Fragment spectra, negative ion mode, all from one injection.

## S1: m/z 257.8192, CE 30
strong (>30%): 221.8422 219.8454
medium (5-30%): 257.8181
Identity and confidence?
Reads as inorganic or metal-containing ion. tR 0.1 min.

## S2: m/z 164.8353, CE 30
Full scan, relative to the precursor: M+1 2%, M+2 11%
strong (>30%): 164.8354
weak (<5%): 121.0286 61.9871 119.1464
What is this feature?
Reads as inorganic or metal-containing ion. A better scan would help confirm this. tR 0.2 min.

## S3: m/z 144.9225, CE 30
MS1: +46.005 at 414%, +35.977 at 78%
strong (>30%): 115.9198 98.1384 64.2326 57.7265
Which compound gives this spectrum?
Reads as inorganic or metal-containing ion. A better scan would help confirm this. tR 0.3 min.

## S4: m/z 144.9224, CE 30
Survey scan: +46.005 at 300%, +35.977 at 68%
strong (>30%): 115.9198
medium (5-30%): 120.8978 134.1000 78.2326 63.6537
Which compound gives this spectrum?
Reads as inorganic or metal-containing ion. A better scan would help confirm this. tR 0.3 min.

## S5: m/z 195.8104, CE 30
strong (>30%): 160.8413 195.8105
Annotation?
Reads as inorganic or metal-containing ion. A better scan would help confirm this. tR 0.3 min.

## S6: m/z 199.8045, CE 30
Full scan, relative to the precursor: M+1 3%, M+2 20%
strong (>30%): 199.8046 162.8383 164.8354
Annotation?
Reads as inorganic or metal-containing ion. A better scan would help confirm this. tR 0.4 min.

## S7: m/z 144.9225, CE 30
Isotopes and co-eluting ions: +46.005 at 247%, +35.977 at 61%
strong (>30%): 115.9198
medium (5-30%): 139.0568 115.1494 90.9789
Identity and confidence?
Reads as inorganic or metal-containing ion. tR 0.4 min.

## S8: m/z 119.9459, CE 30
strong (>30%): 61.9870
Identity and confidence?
Reads as inorganic or metal-containing ion. tR 0.4 min.

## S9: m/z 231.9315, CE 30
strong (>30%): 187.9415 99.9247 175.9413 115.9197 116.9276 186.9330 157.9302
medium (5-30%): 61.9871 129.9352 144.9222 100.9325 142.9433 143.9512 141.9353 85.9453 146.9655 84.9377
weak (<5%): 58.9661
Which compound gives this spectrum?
Reads as inorganic or metal-containing ion. tR 0.4 min.

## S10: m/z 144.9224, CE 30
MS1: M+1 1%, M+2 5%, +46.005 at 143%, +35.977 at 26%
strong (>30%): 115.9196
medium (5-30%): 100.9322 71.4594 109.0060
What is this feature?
Reads as inorganic or metal-containing ion. A better scan would help confirm this. tR 0.5 min.

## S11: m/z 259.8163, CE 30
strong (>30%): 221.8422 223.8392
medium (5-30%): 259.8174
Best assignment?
Reads as inorganic or metal-containing ion. tR 0.5 min.

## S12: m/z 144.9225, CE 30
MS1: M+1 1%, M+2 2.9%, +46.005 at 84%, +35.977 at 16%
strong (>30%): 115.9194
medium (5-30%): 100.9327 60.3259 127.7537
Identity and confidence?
Reads as inorganic or metal-containing ion. tR 0.5 min.

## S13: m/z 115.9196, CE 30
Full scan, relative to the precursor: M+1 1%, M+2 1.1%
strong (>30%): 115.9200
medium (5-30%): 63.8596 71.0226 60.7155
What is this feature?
Reads as inorganic or metal-containing ion. A better scan would help confirm this. tR 0.5 min.

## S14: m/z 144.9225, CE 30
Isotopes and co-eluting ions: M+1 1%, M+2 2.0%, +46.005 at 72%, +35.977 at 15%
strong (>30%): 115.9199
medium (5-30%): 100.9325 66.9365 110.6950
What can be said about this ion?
Reads as inorganic or metal-containing ion. A better scan would help confirm this. tR 0.6 min.

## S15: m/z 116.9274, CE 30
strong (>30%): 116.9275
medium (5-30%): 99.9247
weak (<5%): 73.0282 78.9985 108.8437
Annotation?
Reads as inorganic or metal-containing ion. tR 0.6 min.

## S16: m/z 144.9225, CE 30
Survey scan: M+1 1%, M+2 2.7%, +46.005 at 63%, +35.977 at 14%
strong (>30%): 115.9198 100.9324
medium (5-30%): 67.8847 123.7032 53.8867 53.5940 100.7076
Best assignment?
Reads as inorganic or metal-containing ion. A better scan would help confirm this. tR 0.6 min.

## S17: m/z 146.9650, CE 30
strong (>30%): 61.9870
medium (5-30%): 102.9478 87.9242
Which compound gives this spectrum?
Reads as inorganic or metal-containing ion. A better scan would help confirm this. tR 0.7 min.

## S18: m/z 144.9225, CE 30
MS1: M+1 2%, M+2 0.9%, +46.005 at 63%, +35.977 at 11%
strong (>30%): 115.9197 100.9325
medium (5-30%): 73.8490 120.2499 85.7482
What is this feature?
Reads as inorganic or metal-containing ion. tR 0.7 min.

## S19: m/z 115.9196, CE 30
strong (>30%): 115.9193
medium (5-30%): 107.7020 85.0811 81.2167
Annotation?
Reads as inorganic or metal-containing ion. A better scan would help confirm this. tR 0.7 min.

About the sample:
Species: Arabidopsis thaliana
Mass spectrometer: Thermo Q Exactive HF hybrid Orbitrap
Sample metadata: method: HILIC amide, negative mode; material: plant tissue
Dataset: Arabidopsis Nit1 knockout metabolomics
Repository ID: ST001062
